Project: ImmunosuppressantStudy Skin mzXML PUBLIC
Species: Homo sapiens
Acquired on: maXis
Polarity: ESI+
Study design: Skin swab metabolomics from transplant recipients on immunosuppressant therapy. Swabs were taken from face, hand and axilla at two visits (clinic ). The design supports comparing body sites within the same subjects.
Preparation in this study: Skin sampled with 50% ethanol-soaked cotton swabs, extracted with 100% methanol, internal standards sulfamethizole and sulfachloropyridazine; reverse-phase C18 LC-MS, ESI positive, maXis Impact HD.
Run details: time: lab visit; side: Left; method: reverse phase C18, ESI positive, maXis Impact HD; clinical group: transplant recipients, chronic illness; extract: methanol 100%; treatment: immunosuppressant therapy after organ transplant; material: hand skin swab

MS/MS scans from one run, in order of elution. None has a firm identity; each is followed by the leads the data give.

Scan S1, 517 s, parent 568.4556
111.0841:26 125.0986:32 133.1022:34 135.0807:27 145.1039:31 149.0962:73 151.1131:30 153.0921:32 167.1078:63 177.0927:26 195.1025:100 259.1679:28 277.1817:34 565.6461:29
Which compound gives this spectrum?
Tentative composition C33H62NO6+. This scan alone may not settle the call.
Peak formulas, by exact mass: 133.1022: C10H13+; 135.0807: C9H11O+; 149.0962: C10H13O+; 153.0921: C9H13O2+; 195.1025: C11H15O3+; 259.1679: C17H23O2+; 277.1817: C17H25O3+

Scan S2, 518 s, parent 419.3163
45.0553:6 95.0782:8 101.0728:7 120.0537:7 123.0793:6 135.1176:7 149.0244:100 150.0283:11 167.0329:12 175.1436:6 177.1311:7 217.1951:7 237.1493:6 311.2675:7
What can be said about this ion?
Likely formula C26H42O4 ([M+H]+, ion C26H43O4+). Class: Benzene and substituted derivatives.
Peak formulas, by exact mass: 135.1176: C10H15+; 149.0244: C8H5O3+; 167.0329: C8H7O4+; 217.1951: C16H25+; 237.1493: C14H21O3+

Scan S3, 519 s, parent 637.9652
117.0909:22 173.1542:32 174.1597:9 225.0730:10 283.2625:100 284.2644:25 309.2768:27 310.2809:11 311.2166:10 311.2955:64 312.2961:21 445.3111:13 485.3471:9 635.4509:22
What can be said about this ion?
By mass alone: 173.1542 C10H21O2+.

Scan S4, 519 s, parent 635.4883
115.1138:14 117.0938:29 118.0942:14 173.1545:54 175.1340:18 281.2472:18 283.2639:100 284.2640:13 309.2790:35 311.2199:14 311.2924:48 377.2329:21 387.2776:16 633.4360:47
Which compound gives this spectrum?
Tentative composition C38H67O7+. This scan alone may not settle the call.
Peak formulas, by exact mass: 173.1545: C10H21O2+; 175.1340: C9H19O3+; 281.2472: C18H33O2+; 283.2639: C18H35O2+; 309.2790: C20H37O2+; 311.2199: C18H31O4+; 377.2329: C22H33O5+

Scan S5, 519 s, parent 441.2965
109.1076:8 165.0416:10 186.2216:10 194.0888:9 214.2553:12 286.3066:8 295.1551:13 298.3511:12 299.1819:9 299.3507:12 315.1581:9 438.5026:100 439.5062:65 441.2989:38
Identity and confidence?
Tentative composition C26H42NaO4+. This scan alone may not settle the call. Much of the strong signal is not assigned to this ion.

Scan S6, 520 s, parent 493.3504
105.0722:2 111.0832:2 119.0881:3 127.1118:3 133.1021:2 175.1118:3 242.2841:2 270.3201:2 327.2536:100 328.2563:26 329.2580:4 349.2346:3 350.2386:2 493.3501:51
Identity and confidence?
Tentative composition C27H50NaO6+.
Peak formulas, by exact mass: 327.2536: C19H35O4+; 493.3501: C27H50NaO6+ (precursor)

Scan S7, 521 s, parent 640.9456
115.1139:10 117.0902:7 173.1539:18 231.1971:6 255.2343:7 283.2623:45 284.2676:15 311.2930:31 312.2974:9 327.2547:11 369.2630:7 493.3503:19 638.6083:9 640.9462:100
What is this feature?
No annotation.

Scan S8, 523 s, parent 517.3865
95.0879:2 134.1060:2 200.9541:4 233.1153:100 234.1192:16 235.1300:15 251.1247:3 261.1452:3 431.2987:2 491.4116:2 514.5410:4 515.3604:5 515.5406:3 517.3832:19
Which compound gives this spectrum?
Likely formula C30H54O5 ([M+Na]+, ion C30H54NaO5+). This ion alone may not settle the call.
Peak formulas, by exact mass: 233.1153: C12H18NaO3+; 235.1300: C12H20NaO3+; 517.3832: C30H54NaO5+ (precursor)

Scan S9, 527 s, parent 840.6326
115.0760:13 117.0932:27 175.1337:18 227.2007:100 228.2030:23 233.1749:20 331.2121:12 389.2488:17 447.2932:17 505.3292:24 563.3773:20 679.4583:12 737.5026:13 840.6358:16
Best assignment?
By mass alone: 115.0760 C6H11O2+.

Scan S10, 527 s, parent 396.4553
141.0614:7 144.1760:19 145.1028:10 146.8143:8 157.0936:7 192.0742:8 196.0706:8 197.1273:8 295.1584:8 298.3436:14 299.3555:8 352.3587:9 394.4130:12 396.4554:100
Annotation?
Tentative composition C27H58N+. This scan alone may not settle the call.

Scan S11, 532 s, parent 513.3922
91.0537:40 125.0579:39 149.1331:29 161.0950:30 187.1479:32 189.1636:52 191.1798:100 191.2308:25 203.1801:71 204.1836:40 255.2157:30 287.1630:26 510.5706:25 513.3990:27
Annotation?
Tentative composition C33H53O4+. Much of the strong signal is not assigned to this ion.

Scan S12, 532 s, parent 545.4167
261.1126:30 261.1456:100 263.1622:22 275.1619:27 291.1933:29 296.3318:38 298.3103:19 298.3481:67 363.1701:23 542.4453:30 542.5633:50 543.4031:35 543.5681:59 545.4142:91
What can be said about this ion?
Tentative composition C32H58NaO5+. This scan alone may not settle the call. Much of the strong signal is not assigned to this ion.

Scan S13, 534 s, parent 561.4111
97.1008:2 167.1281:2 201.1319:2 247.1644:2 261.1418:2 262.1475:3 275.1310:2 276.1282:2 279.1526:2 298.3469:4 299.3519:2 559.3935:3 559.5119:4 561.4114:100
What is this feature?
Tentative composition C32H58NaO6+. This ion alone may not settle the call.

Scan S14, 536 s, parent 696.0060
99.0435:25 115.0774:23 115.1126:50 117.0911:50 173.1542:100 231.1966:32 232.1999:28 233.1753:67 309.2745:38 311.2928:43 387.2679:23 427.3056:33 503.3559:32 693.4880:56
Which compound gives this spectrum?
By mass alone: 173.1542 C10H21O2+, 115.1126 C7H15O+.

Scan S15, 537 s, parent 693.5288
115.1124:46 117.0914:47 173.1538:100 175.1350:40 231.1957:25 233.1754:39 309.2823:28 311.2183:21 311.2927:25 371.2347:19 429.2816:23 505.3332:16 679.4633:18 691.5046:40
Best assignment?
By mass alone: 117.0914 C6H13O2+, 115.1124 C7H15O+.

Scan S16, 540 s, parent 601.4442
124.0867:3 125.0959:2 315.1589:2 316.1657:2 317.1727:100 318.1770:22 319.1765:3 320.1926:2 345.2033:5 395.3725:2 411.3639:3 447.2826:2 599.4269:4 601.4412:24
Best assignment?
Tentative composition C37H61O6+. This scan alone may not settle the call.

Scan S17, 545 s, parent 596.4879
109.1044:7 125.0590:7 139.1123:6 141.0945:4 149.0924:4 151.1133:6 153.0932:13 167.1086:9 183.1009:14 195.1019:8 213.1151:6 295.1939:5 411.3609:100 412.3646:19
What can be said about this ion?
Composition C35H66NO6+; not identified further. This scan alone may not settle the call. Much of the strong signal is not assigned to this ion.

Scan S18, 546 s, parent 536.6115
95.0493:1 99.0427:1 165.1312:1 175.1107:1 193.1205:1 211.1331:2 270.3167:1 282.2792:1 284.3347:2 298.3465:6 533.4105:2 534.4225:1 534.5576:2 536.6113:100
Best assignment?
Tentative composition C37H78N+.

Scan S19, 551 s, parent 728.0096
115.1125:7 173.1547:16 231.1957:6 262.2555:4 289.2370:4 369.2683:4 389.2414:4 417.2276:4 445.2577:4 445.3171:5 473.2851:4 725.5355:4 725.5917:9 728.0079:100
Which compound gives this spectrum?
By mass alone: 173.1547 C10H21O2+, 115.1125 C7H15O+.

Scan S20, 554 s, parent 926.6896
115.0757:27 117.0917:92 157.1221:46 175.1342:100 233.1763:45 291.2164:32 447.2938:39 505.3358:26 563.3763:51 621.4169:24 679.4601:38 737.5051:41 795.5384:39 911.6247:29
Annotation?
By mass alone: 117.0917 C6H13O2+, 115.0757 C6H11O2+.

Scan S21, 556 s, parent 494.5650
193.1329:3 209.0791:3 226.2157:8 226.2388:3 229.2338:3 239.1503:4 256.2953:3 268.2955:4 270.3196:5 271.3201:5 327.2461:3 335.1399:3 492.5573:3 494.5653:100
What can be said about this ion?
Tentative composition C34H72N+. This scan alone may not settle the call.

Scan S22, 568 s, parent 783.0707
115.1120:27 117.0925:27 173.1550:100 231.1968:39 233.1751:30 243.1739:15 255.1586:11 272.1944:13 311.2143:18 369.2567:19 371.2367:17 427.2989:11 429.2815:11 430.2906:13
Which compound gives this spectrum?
By mass alone: 115.1120 C7H15O+.

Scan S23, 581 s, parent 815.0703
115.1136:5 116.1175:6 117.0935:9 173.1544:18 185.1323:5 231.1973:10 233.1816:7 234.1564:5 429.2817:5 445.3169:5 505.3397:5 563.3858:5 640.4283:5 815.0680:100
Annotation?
By mass alone: 173.1544 C10H21O2+, 116.1175 C5H14N3+.

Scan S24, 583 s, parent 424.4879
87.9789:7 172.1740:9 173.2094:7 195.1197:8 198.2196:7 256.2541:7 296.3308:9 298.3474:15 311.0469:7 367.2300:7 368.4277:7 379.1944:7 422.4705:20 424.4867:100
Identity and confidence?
Composition C29H62N+; not identified further.

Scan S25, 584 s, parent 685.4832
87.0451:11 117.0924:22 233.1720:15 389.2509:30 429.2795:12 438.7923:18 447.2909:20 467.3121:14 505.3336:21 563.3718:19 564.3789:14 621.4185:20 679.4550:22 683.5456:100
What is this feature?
By mass alone: 87.0451 C4H7O2+.

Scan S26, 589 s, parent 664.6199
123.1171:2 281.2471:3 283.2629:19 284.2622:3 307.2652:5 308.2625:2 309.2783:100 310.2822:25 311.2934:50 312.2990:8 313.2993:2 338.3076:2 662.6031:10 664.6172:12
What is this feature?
Tentative composition C42H82NO4+. This scan alone may not settle the call.
Peak formulas, by exact mass: 283.2629: C18H35O2+; 307.2652: C20H35O2+; 309.2783: C20H37O2+; 311.2934: C20H39O2+; 664.6172: C42H82NO4+ (precursor)
Possible structures for C42H82NO4 [M]+ (probability): 10% CCCCCCCCC=CCCCCCCCC(=O)OCC[N+](C)(C)CCOC(=O)CCCCCCCCCCCCCCCCC (in silico); 90% other

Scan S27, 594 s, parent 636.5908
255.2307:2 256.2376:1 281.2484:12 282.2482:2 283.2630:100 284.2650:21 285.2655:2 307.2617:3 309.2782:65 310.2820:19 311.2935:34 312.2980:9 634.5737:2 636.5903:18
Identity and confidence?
Likely formula C40H78NO4 ([M]+, ion C40H78NO4+). Class: Fatty Acyls.
Peak formulas, by exact mass: 281.2484: C18H33O2+; 283.2630: C18H35O2+; 309.2782: C20H37O2+; 311.2935: C20H39O2+; 636.5903: C40H78NO4+ (precursor)
Possible structures for C40H78NO4 [M]+ (probability): 21% CCCCCCCCC=CCCCCCCCC(=O)OCC[N+](C)(C)CCOC(=O)CCCCCCCCCCCCCCC (in silico); 79% other
